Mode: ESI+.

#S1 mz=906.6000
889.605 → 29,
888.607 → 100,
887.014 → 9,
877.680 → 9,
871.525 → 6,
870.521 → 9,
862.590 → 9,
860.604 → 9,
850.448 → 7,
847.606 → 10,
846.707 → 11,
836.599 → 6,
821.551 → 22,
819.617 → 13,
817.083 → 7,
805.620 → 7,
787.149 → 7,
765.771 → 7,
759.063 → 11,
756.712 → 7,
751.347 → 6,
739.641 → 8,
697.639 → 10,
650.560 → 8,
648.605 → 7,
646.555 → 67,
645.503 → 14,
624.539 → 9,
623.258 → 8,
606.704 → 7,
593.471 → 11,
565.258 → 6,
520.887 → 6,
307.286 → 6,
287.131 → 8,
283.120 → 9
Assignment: Best ion formula, uncertain: C47H87NO13P+. The selected precursor is its M+2 isotope peak. RT 1906 s.

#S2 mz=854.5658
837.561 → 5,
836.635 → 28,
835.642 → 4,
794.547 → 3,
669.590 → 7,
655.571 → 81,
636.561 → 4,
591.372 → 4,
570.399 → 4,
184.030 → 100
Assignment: A weak lead: PC 42:10, C50H80NO8P, [M+H]+. RT 1914 s.

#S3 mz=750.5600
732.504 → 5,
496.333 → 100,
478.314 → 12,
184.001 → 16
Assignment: A weak lead: PC 32:0;O, C40H80NO9P, [M+H]+. A better scan would help confirm this. (p = 0.52). RT 1918 s.
Annotated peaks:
- 496.333: C24H51NO7P+

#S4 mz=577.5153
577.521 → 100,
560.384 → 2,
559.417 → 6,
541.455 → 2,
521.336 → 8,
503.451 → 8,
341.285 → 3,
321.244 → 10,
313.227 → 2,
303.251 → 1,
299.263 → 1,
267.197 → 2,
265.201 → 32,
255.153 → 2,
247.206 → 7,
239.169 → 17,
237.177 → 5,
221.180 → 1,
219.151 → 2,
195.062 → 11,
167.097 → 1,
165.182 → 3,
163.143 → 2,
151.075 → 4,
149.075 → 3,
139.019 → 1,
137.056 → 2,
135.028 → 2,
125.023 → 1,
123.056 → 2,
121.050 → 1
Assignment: Composition C37H69O4+; not identified further. A better scan would help confirm this. RT 1922 s.

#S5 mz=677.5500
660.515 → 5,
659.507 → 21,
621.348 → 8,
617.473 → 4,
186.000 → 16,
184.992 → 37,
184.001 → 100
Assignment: Probably SM 32:0;O2, C37H77N2O6P, as [M+H]+. A better scan would help confirm this. (p = 0.80). RT 1925 s.

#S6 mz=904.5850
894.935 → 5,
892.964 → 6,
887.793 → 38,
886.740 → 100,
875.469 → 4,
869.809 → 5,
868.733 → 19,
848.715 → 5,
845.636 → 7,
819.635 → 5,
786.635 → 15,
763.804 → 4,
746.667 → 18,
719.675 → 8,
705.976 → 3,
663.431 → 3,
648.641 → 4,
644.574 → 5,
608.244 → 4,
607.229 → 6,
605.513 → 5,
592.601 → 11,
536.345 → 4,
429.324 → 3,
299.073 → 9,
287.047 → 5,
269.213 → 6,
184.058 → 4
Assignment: Best ion formula, uncertain: C47H87NO13P+. Much of the strong signal is not assigned to this ion. RT 1927 s.

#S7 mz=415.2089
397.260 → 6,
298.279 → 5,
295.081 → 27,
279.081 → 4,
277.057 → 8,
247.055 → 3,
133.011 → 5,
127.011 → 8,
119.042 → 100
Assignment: Best ion formula, uncertain: C24H31O6+. A better scan would help confirm this. Much of the strong signal is not assigned to this ion. RT 1928 s.

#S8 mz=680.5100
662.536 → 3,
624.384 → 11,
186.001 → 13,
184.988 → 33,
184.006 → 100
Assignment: Ranked ion formulas (unconfirmed): C36H76NO6P2+, score 0.19. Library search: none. RT 1932 s.

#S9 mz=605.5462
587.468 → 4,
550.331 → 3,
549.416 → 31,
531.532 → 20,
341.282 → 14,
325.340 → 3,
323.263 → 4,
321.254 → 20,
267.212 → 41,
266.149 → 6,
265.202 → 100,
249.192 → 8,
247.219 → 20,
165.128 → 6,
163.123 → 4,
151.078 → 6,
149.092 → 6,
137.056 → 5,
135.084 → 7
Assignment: Best ion formula, uncertain: C39H73O4+. A better scan would help confirm this. RT 1934 s.

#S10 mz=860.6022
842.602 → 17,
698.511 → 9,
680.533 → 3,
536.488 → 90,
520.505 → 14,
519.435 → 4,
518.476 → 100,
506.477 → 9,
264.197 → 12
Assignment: Ion C46H86NO13+, likely [M+H]+ of C46H85NO13; structure open. A better scan would help confirm this. (p = 0.73). RT 1937 s.
Annotated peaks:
- 264.197: C16H26NO2+
- 518.476: C30H64NO5+
- 520.505: C34H66NO2+
- 842.602: C46H84NO12+

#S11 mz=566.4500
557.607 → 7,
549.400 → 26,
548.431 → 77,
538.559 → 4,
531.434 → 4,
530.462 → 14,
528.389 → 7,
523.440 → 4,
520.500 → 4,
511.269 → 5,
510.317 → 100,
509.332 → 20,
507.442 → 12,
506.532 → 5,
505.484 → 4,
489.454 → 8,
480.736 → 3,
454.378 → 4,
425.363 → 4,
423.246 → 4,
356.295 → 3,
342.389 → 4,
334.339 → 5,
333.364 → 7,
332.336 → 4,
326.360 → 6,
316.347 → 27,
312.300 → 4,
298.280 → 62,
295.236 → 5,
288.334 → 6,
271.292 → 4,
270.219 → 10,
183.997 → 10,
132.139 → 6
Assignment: Best ion formula, uncertain: C30H65NO6P+. A better scan would help confirm this. RT 1942 s.

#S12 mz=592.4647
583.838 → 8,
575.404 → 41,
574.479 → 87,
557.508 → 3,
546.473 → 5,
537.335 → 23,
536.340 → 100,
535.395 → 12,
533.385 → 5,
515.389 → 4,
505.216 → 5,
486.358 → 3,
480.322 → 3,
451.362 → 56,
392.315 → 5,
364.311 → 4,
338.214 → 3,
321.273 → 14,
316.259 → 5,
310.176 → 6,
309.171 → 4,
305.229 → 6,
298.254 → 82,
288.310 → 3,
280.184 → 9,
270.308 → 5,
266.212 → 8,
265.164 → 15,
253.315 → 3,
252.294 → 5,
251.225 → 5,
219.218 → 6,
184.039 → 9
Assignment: Composition C32H67NO6P+; not identified further. A better scan would help confirm this. RT 1948 s.

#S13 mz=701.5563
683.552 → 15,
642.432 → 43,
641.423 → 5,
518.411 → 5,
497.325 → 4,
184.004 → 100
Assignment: Ion C39H78N2O6P+, likely [M+H]+ of C39H77N2O6P; structure open. A better scan would help confirm this. (p = 0.80). RT 1952 s.
Annotated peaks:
- 683.552: C39H76N2O5P+

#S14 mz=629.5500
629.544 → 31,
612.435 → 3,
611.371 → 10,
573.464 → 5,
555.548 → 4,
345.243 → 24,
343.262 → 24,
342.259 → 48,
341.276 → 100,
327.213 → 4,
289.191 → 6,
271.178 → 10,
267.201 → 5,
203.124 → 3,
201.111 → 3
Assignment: Best ion formula, uncertain: C41H73O4+. A better scan would help confirm this. Much of the strong signal is not assigned to this ion. RT 1953 s.

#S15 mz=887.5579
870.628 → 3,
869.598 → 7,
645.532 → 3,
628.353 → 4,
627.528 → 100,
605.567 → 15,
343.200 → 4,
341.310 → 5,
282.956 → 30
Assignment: Ion C47H84O13P+, likely [M+H]+ of C47H83O13P; structure open. (p = 0.82). RT 1954 s.

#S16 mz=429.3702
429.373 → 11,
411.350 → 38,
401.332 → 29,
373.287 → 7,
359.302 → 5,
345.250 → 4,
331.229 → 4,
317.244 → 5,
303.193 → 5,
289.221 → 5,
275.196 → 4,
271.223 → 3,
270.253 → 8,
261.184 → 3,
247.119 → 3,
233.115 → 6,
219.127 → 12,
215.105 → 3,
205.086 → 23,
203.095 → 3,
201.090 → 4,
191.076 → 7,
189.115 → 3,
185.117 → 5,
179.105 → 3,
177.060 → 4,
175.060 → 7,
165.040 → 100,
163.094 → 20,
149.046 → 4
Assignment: Best ion formula, uncertain: C29H49O2+. A better scan would help confirm this. Much of the strong signal is not assigned to this ion. RT 1957 s.

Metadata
Species: Homo sapiens
Mass spectrometer: LTQ Orbitrap Velos
Preparation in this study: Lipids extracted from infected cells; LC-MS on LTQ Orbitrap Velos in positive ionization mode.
Dose: MOI 5
Time: 12 h post-infection
Treatment: mock infection
Strain: 2B4
Material: cells
Method: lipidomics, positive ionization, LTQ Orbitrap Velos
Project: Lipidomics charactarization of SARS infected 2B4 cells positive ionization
Tags: proteomics
